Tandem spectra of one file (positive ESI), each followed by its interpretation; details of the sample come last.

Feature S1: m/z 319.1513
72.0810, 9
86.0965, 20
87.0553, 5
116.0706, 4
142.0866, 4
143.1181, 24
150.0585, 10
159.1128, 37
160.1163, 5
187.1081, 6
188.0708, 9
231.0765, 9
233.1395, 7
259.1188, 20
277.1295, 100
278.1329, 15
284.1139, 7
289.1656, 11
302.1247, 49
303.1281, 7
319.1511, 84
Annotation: Ion formula probably C14H19N6O3+. A better scan would help confirm this. Confidence 0.75. Observed at 126 s.
Fragment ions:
  319.1511 = C14H19N6O3+ (precursor)
  302.1247 = C14H16N5O3+ loss of NH3
  284.1139 = C14H14N5O2+ loss of H2O + NH3
  277.1295 = C13H17N4O3+ loss of CH2N2
  259.1188 = C13H15N4O2+ loss of CH4N2O
  233.1395 = C12H17N4O+ loss of C2H2N2O2
  231.0765 = C12H11N2O3+ loss of C2H8N4
  188.0708 = C11H10NO2+ loss of C3H9N5O
  187.1081 = C8H15N2O3+ loss of C6H4N4
  159.1128 = C7H15N2O2+ loss of C7H4N4O
  143.1181 = C7H15N2O+ loss of C7H4N4O2
  142.0866 = C7H12NO2+ loss of C7H7N5O
  116.0706 = C5H10NO2+
  87.0553 = C3H7N2O+
  86.0965 = C5H12N+
  72.0810 = C4H10N+

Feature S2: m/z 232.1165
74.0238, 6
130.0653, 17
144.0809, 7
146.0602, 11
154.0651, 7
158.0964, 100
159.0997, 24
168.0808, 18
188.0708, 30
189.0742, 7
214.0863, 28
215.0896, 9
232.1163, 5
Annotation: Tentatively Tetrahydroharman-3-carboxylic acid, CC1NC(C(=O)O)Cc2c1[nH]c1ccccc21 (C13H14N2O2, [M+H]+). The selected precursor is its M+1 isotope peak. Confidence 0.67. Observed at 140 s.

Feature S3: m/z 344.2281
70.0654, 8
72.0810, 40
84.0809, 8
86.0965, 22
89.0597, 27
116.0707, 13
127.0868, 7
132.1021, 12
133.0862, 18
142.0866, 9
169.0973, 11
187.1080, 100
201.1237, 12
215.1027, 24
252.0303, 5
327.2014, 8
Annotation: Ion formula C14H34NO8+; adduct and structure open. A better scan would help confirm this. Some main peaks are unassigned, so the spectrum may be mixed. Observed at 135 s.

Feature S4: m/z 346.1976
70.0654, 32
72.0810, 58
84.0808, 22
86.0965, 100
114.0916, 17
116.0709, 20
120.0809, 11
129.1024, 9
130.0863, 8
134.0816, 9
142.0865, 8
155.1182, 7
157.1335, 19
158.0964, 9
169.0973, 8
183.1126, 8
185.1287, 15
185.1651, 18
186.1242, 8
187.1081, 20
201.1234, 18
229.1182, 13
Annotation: Ion formula probably C15H28N3O6+. Confidence 0.55. Observed at 132 s.
Chance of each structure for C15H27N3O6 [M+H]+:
  Leu-Asp-Val, CC(C)CC(N)C(=O)NC(CC(=O)O)C(=O)NC(C(=O)O)C(C)C, p=0.15
  Val-Asp-Leu, CC(C)CC(NC(=O)C(CC(=O)O)NC(=O)C(N)C(C)C)C(=O)O, p=0.06
  Leu-Val-Asp, CC(C)CC(N)C(=O)NC(C(=O)NC(CC(=O)O)C(=O)O)C(C)C, p=0.06
  Val-Leu-Asp, CC(C)CC(NC(=O)C(N)C(C)C)C(=O)NC(CC(=O)O)C(=O)O, p=0.05
  Asp-Leu-Val, CC(C)CC(NC(=O)C(N)CC(=O)O)C(=O)NC(C(=O)O)C(C)C, p=0.04
  not listed, p=0.64
Fragment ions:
  229.1182 = C10H17N2O4+ loss of C5H11NO2
  201.1234 = C9H17N2O3+ loss of C6H11NO3
  187.1081 = C8H15N2O3+ loss of C7H13NO3
  186.1242 = C8H16N3O2+ loss of C7H12O4
  185.1651 = C10H21N2O+ loss of C5H7NO5
  185.1287 = C9H17N2O2+ loss of C6H11NO4
  183.1126 = C9H15N2O2+ loss of C6H13NO4
  169.0973 = C8H13N2O2+ loss of C7H15NO4
  158.0964 = C11H12N+ loss of C4H16N2O6
  157.1335 = C8H17N2O+ loss of C7H11NO5
  155.1182 = C8H15N2O+ loss of C7H13NO5
  142.0865 = C7H12NO2+
  134.0816 = C5H12NO3+
  130.0863 = C6H12NO2+
  129.1024 = C6H13N2O+
  120.0809 = C8H10N+
  116.0709 = C5H10NO2+
  114.0916 = C6H12NO+
  86.0965 = C5H12N+
  84.0808 = C5H10N+
  72.0810 = C4H10N+
  70.0654 = C4H8N+

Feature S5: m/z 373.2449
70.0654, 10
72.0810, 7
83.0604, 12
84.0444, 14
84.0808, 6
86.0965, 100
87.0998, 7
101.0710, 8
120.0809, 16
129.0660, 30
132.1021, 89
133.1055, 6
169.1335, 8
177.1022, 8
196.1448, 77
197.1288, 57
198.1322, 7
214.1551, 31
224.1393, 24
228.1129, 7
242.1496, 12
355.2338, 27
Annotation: Tentatively Gln-Leu-Ile, CCC(C)C(NC(=O)C(CC(C)C)NC(=O)C(N)CCC(N)=O)C(=O)O or a related isomer (C17H32N4O5, [M+H]+). Confidence 0.52. Observed at 143 s.
Chance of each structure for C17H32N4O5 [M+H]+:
  Gln-Ile-Leu, CCC(C)C(NC(=O)C(N)CCC(N)=O)C(=O)NC(CC(C)C)C(=O)O, p=0.08
  Gln-Leu-Ile, CCC(C)C(NC(=O)C(CC(C)C)NC(=O)C(N)CCC(N)=O)C(=O)O, p=0.05
  Gln-Leu-Leu, CC(C)CC(NC(=O)C(CC(C)C)NC(=O)C(N)CCC(N)=O)C(=O)O, p=0.05
  not listed, p=0.82
Fragment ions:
  355.2338 = C17H31N4O4+ loss of H2O
  242.1496 = C11H20N3O3+ loss of C6H13NO2
  224.1393 = C11H18N3O2+ loss of C6H15NO3
  214.1551 = C10H20N3O2+ loss of C7H13NO3
  197.1288 = C10H17N2O2+ loss of C7H16N2O3
  196.1448 = C10H18N3O+ loss of C7H15NO4
  177.1022 = C10H13N2O+ loss of C7H20N2O4
  169.1335 = C9H17N2O+
  132.1021 = C6H14NO2+
  129.0660 = C5H9N2O2+
  120.0809 = C8H10N+
  101.0710 = C4H9N2O+
  86.0965 = C5H12N+
  84.0808 = C5H10N+
  84.0444 = C4H6NO+
  83.0604 = C4H7N2+
  72.0810 = C4H10N+
  70.0654 = C4H8N+

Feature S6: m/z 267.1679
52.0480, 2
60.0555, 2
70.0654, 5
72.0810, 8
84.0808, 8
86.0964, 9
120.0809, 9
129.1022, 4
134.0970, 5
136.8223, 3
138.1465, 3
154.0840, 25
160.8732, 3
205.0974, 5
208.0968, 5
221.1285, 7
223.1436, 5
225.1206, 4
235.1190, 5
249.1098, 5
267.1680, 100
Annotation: Tentatively Leucylleucine, CC(C)CC(N)C(=O)NC(CC(C)C)C(=O)O or a related isomer (C12H24N2O3, [M+Na]+). Class: Carboxylic acids and derivatives. A better scan would help confirm this. Confidence 0.53. Observed at 129 s.
Chance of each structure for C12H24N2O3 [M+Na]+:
  Leucylleucine, CC(C)CC(N)C(=O)NC(CC(C)C)C(=O)O, p=0.23
  Isoleucylisoleucine, CCC(C)C(N)C(=O)NC(C(=O)O)C(C)CC, p=0.14
  H-Ile-Leu-OH, CCC(C)C(N)C(=O)NC(CC(C)C)C(=O)O, p=0.11
  H-Leu-Ile-OH, CCC(C)C(NC(=O)C(N)CC(C)C)C(=O)O, p=0.04
  not listed, p=0.48
Fragment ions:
  267.1680 = C12H24N2NaO3+ (precursor)
  225.1206 = C9H18N2NaO3+ loss of C3H6
  154.0840 = C6H13NNaO2+ loss of C6H11NO
  134.0970 = C9H12N+ loss of C3H12NNaO3
  129.1022 = C6H13N2O+ loss of C6H11NaO2
  120.0809 = C8H10N+ loss of C4H14NNaO3
  86.0964 = C5H12N+ loss of C7H12NNaO3
  84.0808 = C5H10N+ loss of C7H14NNaO3
  72.0810 = C4H10N+ loss of C8H14NNaO3
  70.0654 = C4H8N+ loss of C8H16NNaO3

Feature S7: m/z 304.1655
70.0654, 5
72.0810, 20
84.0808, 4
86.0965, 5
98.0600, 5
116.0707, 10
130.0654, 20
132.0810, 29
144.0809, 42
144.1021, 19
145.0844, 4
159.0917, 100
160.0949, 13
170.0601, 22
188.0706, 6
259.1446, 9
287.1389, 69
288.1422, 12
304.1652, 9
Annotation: Likely tryptophylvaline, CC(C)C(NC(=O)C(N)Cc1c[nH]c2ccccc12)C(=O)O or a close isomer (C16H21N3O3, [M+H]+). Class: Carboxylic acids and derivatives. Confidence 0.73. Observed at 140 s.
Chance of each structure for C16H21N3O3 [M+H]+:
  tryptophylvaline, CC(C)C(NC(=O)C(N)Cc1c[nH]c2ccccc12)C(=O)O, p=0.73
  not listed, p=0.27
Fragment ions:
  304.1652 = C16H22N3O3+ (precursor)
  287.1389 = C16H19N2O3+ loss of NH3
  259.1446 = C15H19N2O2+ loss of CH3NO
  188.0706 = C11H10NO2+ loss of C5H12N2O
  170.0601 = C11H8NO+ loss of C5H14N2O2
  159.0917 = C10H11N2+ loss of C6H11NO3
  144.1021 = C7H14NO2+ loss of C9H8N2O
  144.0809 = C10H10N+ loss of C6H12N2O3
  132.0810 = C9H10N+ loss of C7H12N2O3
  130.0654 = C9H8N+ loss of C7H14N2O3
  116.0707 = C5H10NO2+ loss of C11H12N2O
  98.0600 = C5H8NO+
  86.0965 = C5H12N+
  84.0808 = C5H10N+
  72.0810 = C4H10N+
  70.0654 = C4H8N+

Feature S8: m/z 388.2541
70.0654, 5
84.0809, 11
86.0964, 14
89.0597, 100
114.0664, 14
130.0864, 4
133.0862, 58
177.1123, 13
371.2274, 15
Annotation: [M+NH4]+ of C16H34O9, probably Octaethylene glycol, OCCOCCOCCOCCOCCOCCOCCOCCO. Class: Organooxygen compounds. Confidence 0.88. Observed at 143 s.
Chance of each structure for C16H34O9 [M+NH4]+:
  Octaethylene glycol, OCCOCCOCCOCCOCCOCCOCCOCCO, p=0.88
  not listed, p=0.12
Fragment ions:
  371.2274 = C16H35O9+ loss of NH3
  177.1123 = C8H17O4+ (piece *CCOCCOCCOCCO)
  133.0862 = C6H13O3+ (piece *CCOCCOCCO)
  89.0597 = C4H9O2+ (piece *CCOCCO)

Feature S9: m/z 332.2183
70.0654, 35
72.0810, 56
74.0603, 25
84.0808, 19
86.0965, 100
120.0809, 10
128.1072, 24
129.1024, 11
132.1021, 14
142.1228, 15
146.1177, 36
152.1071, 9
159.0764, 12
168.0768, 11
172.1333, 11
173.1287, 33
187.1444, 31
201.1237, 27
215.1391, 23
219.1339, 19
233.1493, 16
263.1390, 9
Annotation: Ion C15H30N3O5+, likely [M+H]+ of C15H29N3O5; structure open. Confidence 0.99. Observed at 138 s.
Chance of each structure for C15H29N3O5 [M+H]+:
  Ile-Thr-Val, CCC(C)C(N)C(=O)NC(C(=O)NC(C(=O)O)C(C)C)C(C)O, p=0.06
  Thr-Val-Leu, CC(C)CC(NC(=O)C(NC(=O)C(N)C(C)O)C(C)C)C(=O)O, p=0.05
  Leu-Thr-Val, CC(C)CC(N)C(=O)NC(C(=O)NC(C(=O)O)C(C)C)C(C)O, p=0.05
  not listed, p=0.84
Fragment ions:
  233.1493 = C10H21N2O4+ loss of C5H9NO
  219.1339 = C9H19N2O4+ loss of C6H11NO
  215.1391 = C10H19N2O3+ loss of C5H11NO2
  201.1237 = C9H17N2O3+ loss of C6H13NO2
  187.1444 = C9H19N2O2+ loss of C6H11NO3
  173.1287 = C8H17N2O2+ loss of C7H13NO3
  172.1333 = C9H18NO2+ loss of C6H12N2O3
  168.0768 = C7H10N3O2+ loss of C8H20O3
  159.0764 = C6H11N2O3+ loss of C9H19NO2
  152.1071 = C9H14NO+ loss of C6H16N2O4
  146.1177 = C7H16NO2+ loss of C8H14N2O3
  142.1228 = C8H16NO+ loss of C7H14N2O4
  132.1021 = C6H14NO2+
  129.1024 = C6H13N2O+
  128.1072 = C7H14NO+
  120.0809 = C8H10N+
  86.0965 = C5H12N+
  84.0808 = C5H10N+
  74.0603 = C3H8NO+
  72.0810 = C4H10N+
  70.0654 = C4H8N+

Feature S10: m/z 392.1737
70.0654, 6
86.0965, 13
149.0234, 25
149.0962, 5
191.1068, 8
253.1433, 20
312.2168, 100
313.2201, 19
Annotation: Losses from the precursor: SO3 to 312.2168. Candidate ion formulas, none certain: C17H30NO7S+ 0.74. If C17H30NO7S+: fragments: 312.2168 C17H30NO4+, 253.1433 C14H21O4+, 191.1068 C12H15O2+, 149.0962 C10H13O+, 149.0234 C8H5O3+, 86.0965 C5H12N+, 70.0654 C4H8N+. Observed at 135 s.

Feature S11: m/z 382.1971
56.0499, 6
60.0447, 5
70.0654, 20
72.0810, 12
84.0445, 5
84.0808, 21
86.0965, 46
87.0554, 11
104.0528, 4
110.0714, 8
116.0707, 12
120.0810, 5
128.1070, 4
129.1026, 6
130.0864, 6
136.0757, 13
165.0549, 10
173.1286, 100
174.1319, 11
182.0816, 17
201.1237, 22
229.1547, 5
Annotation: Ion C18H28N3O6+, likely [M+H]+ of C18H27N3O6; structure open. Class: Polypeptides. Confidence 0.98. Observed at 136 s.
Chance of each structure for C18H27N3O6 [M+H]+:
  Ser-Leu-Tyr, CC(C)CC(NC(=O)C(N)CO)C(=O)NC(Cc1ccc(O)cc1)C(=O)O, p=0.30
  Ser-Ile-Tyr, CCC(C)C(NC(=O)C(N)CO)C(=O)NC(Cc1ccc(O)cc1)C(=O)O, p=0.12
  not listed, p=0.58
Fragment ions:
  229.1547 = C11H21N2O3+ loss of C7H7NO3
  201.1237 = C9H17N2O3+ loss of C9H11NO3
  182.0816 = C9H12NO3+
  173.1286 = C8H17N2O2+
  165.0549 = C9H9O3+
  136.0757 = C8H10NO+
  130.0864 = C6H12NO2+
  129.1026 = C6H13N2O+
  128.1070 = C7H14NO+
  120.0810 = C8H10N+
  116.0707 = C5H10NO2+
  110.0714 = C5H8N3+
  87.0554 = C3H7N2O+
  86.0965 = C5H12N+
  84.0808 = C5H10N+
  84.0445 = C4H6NO+
  72.0810 = C4H10N+
  70.0654 = C4H8N+
  60.0447 = C2H6NO+
  56.0499 = C3H6N+

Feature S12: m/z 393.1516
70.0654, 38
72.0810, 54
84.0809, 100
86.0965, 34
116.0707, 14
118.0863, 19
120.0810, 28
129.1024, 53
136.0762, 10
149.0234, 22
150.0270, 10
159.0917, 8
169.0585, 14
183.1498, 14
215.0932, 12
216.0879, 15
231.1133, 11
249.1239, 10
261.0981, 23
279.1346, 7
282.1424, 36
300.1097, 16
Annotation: By mass alone: 159.0917 C10H11N2+, 136.0762 C8H10NO+, 129.1024 C6H13N2O+, 120.0810 C8H10N+, 118.0863 C5H12NO2+, 116.0707 C5H10NO2+, 86.0965 C5H12N+, 84.0809 C5H10N+, 72.0810 C4H10N+, 70.0654 C4H8N+. Often a marker: 120.0810 (phenylalanine immonium), 86.0965 (leucine or isoleucine immonium), 84.0809 (lysine or pipecolate immonium); isomers are possible. Candidate ion formulas, none certain: C16H21N6O6+ 0.27. Observed at 143 s.

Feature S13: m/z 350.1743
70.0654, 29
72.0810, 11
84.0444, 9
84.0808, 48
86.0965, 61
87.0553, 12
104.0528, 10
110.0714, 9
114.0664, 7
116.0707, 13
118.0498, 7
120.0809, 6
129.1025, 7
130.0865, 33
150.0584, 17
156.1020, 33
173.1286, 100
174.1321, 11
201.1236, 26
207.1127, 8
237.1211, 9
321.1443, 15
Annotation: Ion C14H28N3O5S+, likely [M+H]+ of C14H27N3O5S; structure open. Class: Carboxylic acids and derivatives. Confidence 0.95. Observed at 133 s.
Chance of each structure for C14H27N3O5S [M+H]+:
  Ser-Ile-Met, CCC(C)C(NC(=O)C(N)CO)C(=O)NC(CCSC)C(=O)O, p=0.30
  Ser-Leu-Met, CSCCC(NC(=O)C(CC(C)C)NC(=O)C(N)CO)C(=O)O, p=0.16
  not listed, p=0.54
Fragment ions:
  207.1127 = C11H15N2O2+ loss of C3H13NO3S
  201.1236 = C9H17N2O3+ loss of C5H11NO2S
  173.1286 = C8H17N2O2+ loss of C6H11NO3S
  156.1020 = C8H14NO2+ loss of C6H14N2O3S
  150.0584 = C5H12NO2S+
  130.0865 = C6H12NO2+
  129.1025 = C6H13N2O+
  120.0809 = C8H10N+
  118.0498 = C4H8NO3+
  116.0707 = C5H10NO2+
  114.0664 = C4H8N3O+
  110.0714 = C5H8N3+
  104.0528 = C4H10NS+
  87.0553 = C3H7N2O+
  86.0965 = C5H12N+
  84.0808 = C5H10N+
  84.0444 = C4H6NO+
  72.0810 = C4H10N+
  70.0654 = C4H8N+

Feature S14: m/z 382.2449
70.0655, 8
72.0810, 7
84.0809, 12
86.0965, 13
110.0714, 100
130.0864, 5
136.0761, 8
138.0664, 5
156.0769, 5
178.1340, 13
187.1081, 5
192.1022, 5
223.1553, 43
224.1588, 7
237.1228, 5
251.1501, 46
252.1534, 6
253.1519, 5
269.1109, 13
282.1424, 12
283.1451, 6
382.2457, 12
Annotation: Tentatively CCC(C)C(NC(=O)C(Cc1cnc[nH]1)NC(=O)C(N)CC(C)C)C(=O)O or a related isomer (C18H31N5O4, [M+H]+). Class: Polypeptides. Confidence 0.51. Observed at 125 s.
Fragment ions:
  382.2457 = C18H32N5O4+ (precursor)
  251.1501 = C12H19N4O2+ loss of C6H13NO2
  237.1228 = C12H17N2O3+ loss of C6H15N3O
  223.1553 = C11H19N4O+ loss of C7H13NO3
  192.1022 = C11H14NO2+ loss of C7H18N4O2
  187.1081 = C8H15N2O3+ loss of C10H17N3O
  178.1340 = C10H16N3+
  156.0769 = C6H10N3O2+
  138.0664 = C6H8N3O+
  136.0761 = C8H10NO+
  130.0864 = C6H12NO2+
  110.0714 = C5H8N3+
  86.0965 = C5H12N+
  84.0809 = C5H10N+
  72.0810 = C4H10N+
  70.0655 = C4H8N+

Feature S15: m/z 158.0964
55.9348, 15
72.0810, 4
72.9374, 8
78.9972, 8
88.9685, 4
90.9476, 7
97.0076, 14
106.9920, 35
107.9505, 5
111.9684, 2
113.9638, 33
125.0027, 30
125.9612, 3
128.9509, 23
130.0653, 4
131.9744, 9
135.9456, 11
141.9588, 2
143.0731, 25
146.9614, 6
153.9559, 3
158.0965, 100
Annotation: Ion formula C11H12N+; adduct and structure open. Possibly formed in the source. Some main peaks are unassigned, so the spectrum may be mixed. Observed at 129 s.

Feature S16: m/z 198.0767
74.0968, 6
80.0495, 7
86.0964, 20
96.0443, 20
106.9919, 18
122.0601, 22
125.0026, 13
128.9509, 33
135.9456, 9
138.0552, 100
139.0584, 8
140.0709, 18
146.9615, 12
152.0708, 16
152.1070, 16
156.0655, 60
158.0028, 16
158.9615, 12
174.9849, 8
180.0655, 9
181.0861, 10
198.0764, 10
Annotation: Ion C9H12NO4+, likely [M+H]+ of C9H11NO4; structure open. Confidence 0.84. Observed at 124 s.
Fragment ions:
  198.0764 = C9H12NO4+ (precursor)
  180.0655 = C9H10NO3+ loss of H2O
  156.0655 = C7H10NO3+ loss of C2H2O
  152.0708 = C8H10NO2+ loss of CH2O2
  140.0709 = C7H10NO2+ loss of C2H2O2
  138.0552 = C7H8NO2+ loss of C2H4O2
  122.0601 = C7H8NO+ loss of C2H4O3
  96.0443 = C5H6NO+ loss of C4H6O3
  80.0495 = C5H6N+ loss of C4H6O4

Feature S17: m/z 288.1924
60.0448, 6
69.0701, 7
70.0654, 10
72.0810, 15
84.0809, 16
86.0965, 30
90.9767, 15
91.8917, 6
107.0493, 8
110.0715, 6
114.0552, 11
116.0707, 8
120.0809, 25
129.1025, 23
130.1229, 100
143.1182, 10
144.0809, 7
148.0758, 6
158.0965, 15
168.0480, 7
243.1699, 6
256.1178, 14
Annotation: Ion formula probably C13H26N3O4+. A better scan would help confirm this. Confidence 0.73. Observed at 136 s.
Fragment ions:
  243.1699 = C12H23N2O3+ loss of CH3NO
  158.0965 = C11H12N+ loss of C2H14N2O4
  148.0758 = C9H10NO+ loss of C4H16N2O3
  144.0809 = C10H10N+ loss of C3H16N2O4
  143.1182 = C7H15N2O+ loss of C6H11NO3
  130.1229 = C7H16NO+ loss of C6H10N2O3
  129.1025 = C6H13N2O+ loss of C7H13NO3
  120.0809 = C8H10N+ loss of C5H16N2O4
  116.0707 = C5H10NO2+ loss of C8H16N2O2
  114.0552 = C5H8NO2+ loss of C8H18N2O2
  110.0715 = C5H8N3+ loss of C8H18O4
  107.0493 = C7H7O+ loss of C6H19N3O3
  86.0965 = C5H12N+
  84.0809 = C5H10N+
  72.0810 = C4H10N+
  70.0654 = C4H8N+
  69.0701 = C5H9+
  60.0448 = C2H6NO+

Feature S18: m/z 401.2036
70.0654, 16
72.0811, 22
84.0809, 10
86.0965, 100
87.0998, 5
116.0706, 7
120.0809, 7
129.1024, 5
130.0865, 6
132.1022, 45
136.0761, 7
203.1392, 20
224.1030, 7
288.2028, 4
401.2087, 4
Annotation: Ion formula probably C17H29N4O7+. Confidence 0.67. Observed at 137 s.
Fragment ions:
  224.1030 = C10H14N3O3+ loss of C7H15NO4
  203.1392 = C9H19N2O3+ loss of C8H10N2O4
  136.0761 = C8H10NO+
  132.1022 = C6H14NO2+
  130.0865 = C6H12NO2+
  129.1024 = C6H13N2O+
  120.0809 = C8H10N+
  116.0706 = C5H10NO2+
  86.0965 = C5H12N+
  84.0809 = C5H10N+
  72.0811 = C4H10N+
  70.0654 = C4H8N+

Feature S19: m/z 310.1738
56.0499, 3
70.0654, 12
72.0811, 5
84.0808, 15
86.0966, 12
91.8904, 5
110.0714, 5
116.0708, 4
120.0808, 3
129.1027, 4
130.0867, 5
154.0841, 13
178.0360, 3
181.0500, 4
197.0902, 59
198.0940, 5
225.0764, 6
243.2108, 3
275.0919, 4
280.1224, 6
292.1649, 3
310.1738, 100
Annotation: Ion C13H25N3NaO4+, likely [M+Na]+ of C13H25N3O4; structure open. A better scan would help confirm this. Confidence 0.86. Observed at 130 s.
Fragment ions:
  310.1738 = C13H25N3NaO4+ (precursor)
  197.0902 = C7H14N2NaO3+ loss of C6H11NO
  154.0841 = C6H13NNaO2+ loss of C7H12N2O2
  130.0867 = C6H12NO2+ loss of C7H13N2NaO2
  129.1027 = C6H13N2O+ loss of C7H12NNaO3
  120.0808 = C8H10N+ loss of C5H15N2NaO4
  116.0708 = C5H10NO2+ loss of C8H15N2NaO2
  110.0714 = C5H8N3+
  86.0966 = C5H12N+
  84.0808 = C5H10N+
  72.0811 = C4H10N+
  70.0654 = C4H8N+
  56.0499 = C3H6N+

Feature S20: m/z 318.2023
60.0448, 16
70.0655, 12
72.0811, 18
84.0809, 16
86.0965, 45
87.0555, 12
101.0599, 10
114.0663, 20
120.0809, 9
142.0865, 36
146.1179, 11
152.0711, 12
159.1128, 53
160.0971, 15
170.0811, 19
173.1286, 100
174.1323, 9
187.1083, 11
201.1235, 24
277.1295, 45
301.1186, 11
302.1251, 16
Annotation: Ion C14H28N3O5+, likely [M+H]+ of C14H27N3O5; structure open. Class: Carboxylic acids and derivatives. A better scan would help confirm this. Confidence 0.92. Observed at 130 s.
Chance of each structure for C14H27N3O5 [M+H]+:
  Ser-Val-Leu, CC(C)CC(NC(=O)C(NC(=O)C(N)CO)C(C)C)C(=O)O, p=0.07
  Ser-Val-Ile, CCC(C)C(NC(=O)C(NC(=O)C(N)CO)C(C)C)C(=O)O, p=0.05
  not listed, p=0.88
Fragment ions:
  201.1235 = C9H17N2O3+ loss of C5H11NO2
  187.1083 = C8H15N2O3+ loss of C6H13NO2
  173.1286 = C8H17N2O2+ loss of C6H11NO3
  170.0811 = C8H12NO3+ loss of C6H16N2O2
  160.0971 = C7H14NO3+ loss of C7H14N2O2
  159.1128 = C7H15N2O2+ loss of C7H13NO3
  152.0711 = C8H10NO2+ loss of C6H18N2O3
  146.1179 = C7H16NO2+ loss of C7H12N2O3
  142.0865 = C7H12NO2+ loss of C7H16N2O3
  120.0809 = C8H10N+ loss of C6H18N2O5
  114.0663 = C4H8N3O+
  101.0599 = C5H9O2+
  87.0555 = C3H7N2O+
  86.0965 = C5H12N+
  84.0809 = C5H10N+
  72.0811 = C4H10N+
  70.0655 = C4H8N+
  60.0448 = C2H6NO+

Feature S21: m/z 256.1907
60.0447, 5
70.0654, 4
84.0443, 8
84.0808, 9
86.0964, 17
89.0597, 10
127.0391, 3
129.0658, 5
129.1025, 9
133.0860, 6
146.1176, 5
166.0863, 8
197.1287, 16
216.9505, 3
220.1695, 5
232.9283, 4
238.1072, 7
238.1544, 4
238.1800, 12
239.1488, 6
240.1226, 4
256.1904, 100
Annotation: Ion formula probably C14H26NO3+. Observed at 132 s.

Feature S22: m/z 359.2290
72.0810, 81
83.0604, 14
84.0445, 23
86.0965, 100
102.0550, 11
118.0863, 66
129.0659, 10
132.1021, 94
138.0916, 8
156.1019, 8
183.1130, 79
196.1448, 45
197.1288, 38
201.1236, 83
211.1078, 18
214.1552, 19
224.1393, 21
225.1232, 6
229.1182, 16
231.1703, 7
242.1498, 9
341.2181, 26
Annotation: Tentatively Gln-Val-Leu, CC(C)CC(NC(=O)C(NC(=O)C(N)CCC(N)=O)C(C)C)C(=O)O or a related isomer (C16H30N4O5, [M+H]+). Confidence 0.51. Observed at 124 s.
Chance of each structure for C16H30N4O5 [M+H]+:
  Gln-Val-Leu, CC(C)CC(NC(=O)C(NC(=O)C(N)CCC(N)=O)C(C)C)C(=O)O, p=0.33
  Gln-Val-Ile, CCC(C)C(NC(=O)C(NC(=O)C(N)CCC(N)=O)C(C)C)C(=O)O, p=0.12
  not listed, p=0.55
Fragment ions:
  341.2181 = C16H29N4O4+ loss of H2O
  242.1498 = C11H20N3O3+ loss of C5H11NO2
  231.1703 = C11H23N2O3+ loss of C5H8N2O2
  229.1182 = C10H17N2O4+ loss of C6H14N2O
  225.1232 = C11H17N2O3+ loss of C5H14N2O2
  224.1393 = C11H18N3O2+ loss of C5H13NO3
  214.1552 = C10H20N3O2+ loss of C6H11NO3
  211.1078 = C10H15N2O3+ loss of C6H16N2O2
  201.1236 = C9H17N2O3+ loss of C7H14N2O2
  197.1288 = C10H17N2O2+ loss of C6H14N2O3
  196.1448 = C10H18N3O+ loss of C6H13NO4
  183.1130 = C9H15N2O2+ loss of C7H16N2O3
  156.1019 = C8H14NO2+
  138.0916 = C8H12NO+
  132.1021 = C6H14NO2+
  129.0659 = C5H9N2O2+
  118.0863 = C5H12NO2+
  102.0550 = C4H8NO2+
  86.0965 = C5H12N+
  84.0445 = C4H6NO+
  83.0604 = C4H7N2+
  72.0810 = C4H10N+

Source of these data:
Organism or sample type: Homo sapiens
Acquired on: Q Exactive
Preparation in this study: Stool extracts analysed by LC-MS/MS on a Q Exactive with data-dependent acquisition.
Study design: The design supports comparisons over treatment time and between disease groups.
Sample metadata: time: week 4; material: feces; clinical group: Crohn's disease
Project: Untargeted Metabolomics Samples UCSD
